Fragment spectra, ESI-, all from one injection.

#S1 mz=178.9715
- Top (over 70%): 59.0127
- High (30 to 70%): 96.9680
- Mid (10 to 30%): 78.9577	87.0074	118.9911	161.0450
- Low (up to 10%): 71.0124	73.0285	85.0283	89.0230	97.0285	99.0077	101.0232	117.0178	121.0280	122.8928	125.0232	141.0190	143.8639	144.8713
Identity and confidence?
Reads as salt cluster ion (C2H5O6PNa-).

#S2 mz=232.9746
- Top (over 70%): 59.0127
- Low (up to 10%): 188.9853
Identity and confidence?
Peaks explained: 188.9853 C8H7Cl2O-, 59.0127 C2H3O2-. C9H7Cl2O3-; most likely C9H8Cl2O3 as [M-H]-. No structure assigned.

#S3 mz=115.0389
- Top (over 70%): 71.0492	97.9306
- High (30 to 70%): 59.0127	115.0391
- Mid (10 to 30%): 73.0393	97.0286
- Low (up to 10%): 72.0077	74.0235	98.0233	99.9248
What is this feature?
Fragments: 97.0286 C5H5O2-, 71.0492 C4H7O-, 59.0127 C2H3O2-. C5H7O3-; most likely C5H8O3 as [M-H]-. No structure assigned.
Ranked candidates for C5H8O3 [M-H]-: 5-oxopentanoate, O=CCCCC(=O)O: 0.46; 6-hydroxyoxan-2-one, O=C1CCCC(O)O1: 0.03; not listed: 0.51

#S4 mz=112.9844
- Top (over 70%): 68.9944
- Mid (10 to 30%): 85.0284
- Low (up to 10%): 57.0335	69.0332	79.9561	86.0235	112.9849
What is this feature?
Precursor loses CO2 to 68.9944.

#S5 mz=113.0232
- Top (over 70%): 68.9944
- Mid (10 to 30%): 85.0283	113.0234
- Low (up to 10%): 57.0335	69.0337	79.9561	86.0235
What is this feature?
Assigned ions: 85.0283 C4H5O2-, 69.0337 C4H5O-, 57.0335 C3H5O-. C5H5O3-; most likely C5H6O3 as [M-H]-. No structure assigned.

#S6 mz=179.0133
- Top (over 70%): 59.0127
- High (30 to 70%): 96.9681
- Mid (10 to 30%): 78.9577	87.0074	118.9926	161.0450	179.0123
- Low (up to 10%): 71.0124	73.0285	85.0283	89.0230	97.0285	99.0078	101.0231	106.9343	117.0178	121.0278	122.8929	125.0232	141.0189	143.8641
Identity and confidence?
Precursor loses C2H4O2 to 118.9926. Small ions: 99.0078 C4H3O3-, 87.0074 C3H3O3-, 71.0124 C3H3O2-, 59.0127 C2H3O2-.

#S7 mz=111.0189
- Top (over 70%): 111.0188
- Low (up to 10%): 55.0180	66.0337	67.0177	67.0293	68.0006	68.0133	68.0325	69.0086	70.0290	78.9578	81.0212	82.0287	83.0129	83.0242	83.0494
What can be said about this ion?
Peaks explained: 68.0133 C3H2NO-, 67.0293 C3H3N2-, 55.0180 C3H3O-. C4H3N2O2-; most likely C4H4N2O2 as [M-H]-. No structure assigned.

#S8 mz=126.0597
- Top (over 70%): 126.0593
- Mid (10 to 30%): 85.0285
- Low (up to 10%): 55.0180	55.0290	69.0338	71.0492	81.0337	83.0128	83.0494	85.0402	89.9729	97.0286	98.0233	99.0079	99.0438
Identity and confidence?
Unassigned.

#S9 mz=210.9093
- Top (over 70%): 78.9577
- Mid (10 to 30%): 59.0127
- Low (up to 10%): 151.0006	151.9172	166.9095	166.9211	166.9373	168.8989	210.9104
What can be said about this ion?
Likely inorganic or metal-containing ion.

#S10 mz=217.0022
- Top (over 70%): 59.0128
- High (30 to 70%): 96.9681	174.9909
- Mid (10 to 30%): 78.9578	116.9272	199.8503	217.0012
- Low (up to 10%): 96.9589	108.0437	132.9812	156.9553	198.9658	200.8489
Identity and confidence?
Formula candidates: C4H11O6P2-, score 0.82. The first would be C4H12O6P2 as [M-H]-. Assuming C4H11O6P2-: peaks explained: 174.9909 C2H9O5P2-, 78.9578 O3P-, 59.0128 C2H3O2-. Precursor loses C2H2O to 174.9909.

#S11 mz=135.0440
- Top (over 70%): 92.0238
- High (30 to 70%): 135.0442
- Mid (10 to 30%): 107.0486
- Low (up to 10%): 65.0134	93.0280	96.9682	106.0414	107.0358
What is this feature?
C8H7O2-; most likely C8H8O2 as [M-H]-. No structure assigned.

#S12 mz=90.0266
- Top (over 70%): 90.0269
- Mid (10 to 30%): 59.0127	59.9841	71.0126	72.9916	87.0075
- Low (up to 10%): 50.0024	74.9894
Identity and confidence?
Unknown.

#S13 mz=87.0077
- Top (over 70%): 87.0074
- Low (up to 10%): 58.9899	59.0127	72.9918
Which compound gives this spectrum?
Tentative composition C3H3O3-. This scan alone may not settle the call.
Ranked candidates for C3H4O3 [M-H]-: Glycidic acid, O=C(O)C1CO1: 0.20; 2,3-dihydroxycyclopropan-1-one, O=C1C(O)C1O: 0.04; not listed: 0.76

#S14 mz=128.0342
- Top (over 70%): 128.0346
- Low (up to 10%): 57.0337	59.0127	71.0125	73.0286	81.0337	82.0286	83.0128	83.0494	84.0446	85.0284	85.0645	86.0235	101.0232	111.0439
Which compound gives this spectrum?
Fragments: 85.0284 C4H5O2-, 82.0286 C4H4NO-, 59.0127 C2H3O2-, 57.0337 C3H5O-. Composition C5H6NO3-; not identified further.

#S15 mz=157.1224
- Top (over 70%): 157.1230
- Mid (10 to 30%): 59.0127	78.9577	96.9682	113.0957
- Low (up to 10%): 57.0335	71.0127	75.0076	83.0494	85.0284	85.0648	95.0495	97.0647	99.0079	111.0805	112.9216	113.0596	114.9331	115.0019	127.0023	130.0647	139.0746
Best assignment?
Assigned ions: 113.0957 C7H13O-, 113.0596 C6H9O2-, 111.0805 C7H11O-, 95.0495 C6H7O-, 85.0284 C4H5O2-, 59.0127 C2H3O2-. C9H17O2-; most likely C9H18O2 as [M-H]-. No structure assigned.

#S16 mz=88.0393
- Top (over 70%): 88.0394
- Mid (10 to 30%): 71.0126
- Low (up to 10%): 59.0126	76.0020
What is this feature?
Main product ions: 71.0126 C3H3O2-, 59.0126 C2H3O2-. C3H6NO2-; most likely C3H7NO2 as [M-H]-. No structure assigned.

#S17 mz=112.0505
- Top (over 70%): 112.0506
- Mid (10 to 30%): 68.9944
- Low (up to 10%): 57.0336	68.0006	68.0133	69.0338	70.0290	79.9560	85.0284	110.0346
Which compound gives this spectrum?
Tentative composition C4H6N3O-.

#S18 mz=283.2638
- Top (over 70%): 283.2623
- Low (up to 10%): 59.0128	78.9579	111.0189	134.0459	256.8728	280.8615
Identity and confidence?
C18H35O2-; most likely C18H36O2 as [M-H]-. No structure assigned.

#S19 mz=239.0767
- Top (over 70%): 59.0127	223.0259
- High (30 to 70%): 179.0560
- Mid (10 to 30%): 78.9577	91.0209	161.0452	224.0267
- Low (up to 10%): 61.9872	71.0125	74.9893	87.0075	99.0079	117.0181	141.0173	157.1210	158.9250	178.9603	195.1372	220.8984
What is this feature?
Tentative composition C8H15O8-. Another ion of the same compound would help confirm this.

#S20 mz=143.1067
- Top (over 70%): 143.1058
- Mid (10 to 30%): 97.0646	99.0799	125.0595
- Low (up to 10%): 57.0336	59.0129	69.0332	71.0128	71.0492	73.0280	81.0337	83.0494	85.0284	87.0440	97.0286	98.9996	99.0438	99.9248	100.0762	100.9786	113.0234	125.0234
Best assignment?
Peaks explained: 99.0799 C6H11O-, 97.0646 C6H9O-, 85.0284 C4H5O2-, 83.0494 C5H7O-, 71.0128 C3H3O2-, 59.0129 C2H3O2-. C8H15O2-; most likely C8H16O2 as [M-H]-. No structure assigned.

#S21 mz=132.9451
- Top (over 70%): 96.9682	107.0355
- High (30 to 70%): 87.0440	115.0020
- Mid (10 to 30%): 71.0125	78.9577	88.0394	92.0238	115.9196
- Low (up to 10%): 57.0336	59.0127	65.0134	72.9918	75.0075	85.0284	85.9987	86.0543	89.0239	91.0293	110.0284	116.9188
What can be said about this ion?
Precursor loses HCl to 96.9682.

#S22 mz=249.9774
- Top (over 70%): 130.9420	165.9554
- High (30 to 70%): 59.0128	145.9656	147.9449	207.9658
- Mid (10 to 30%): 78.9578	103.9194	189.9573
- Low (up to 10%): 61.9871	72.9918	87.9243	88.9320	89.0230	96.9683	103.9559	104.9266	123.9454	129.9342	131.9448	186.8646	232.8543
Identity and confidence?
Likely inorganic or metal-containing ion.

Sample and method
Source given for the study: Rattus norvegicus
Instrument: Thermo Q Exactive HF-X Orbitrap
Method: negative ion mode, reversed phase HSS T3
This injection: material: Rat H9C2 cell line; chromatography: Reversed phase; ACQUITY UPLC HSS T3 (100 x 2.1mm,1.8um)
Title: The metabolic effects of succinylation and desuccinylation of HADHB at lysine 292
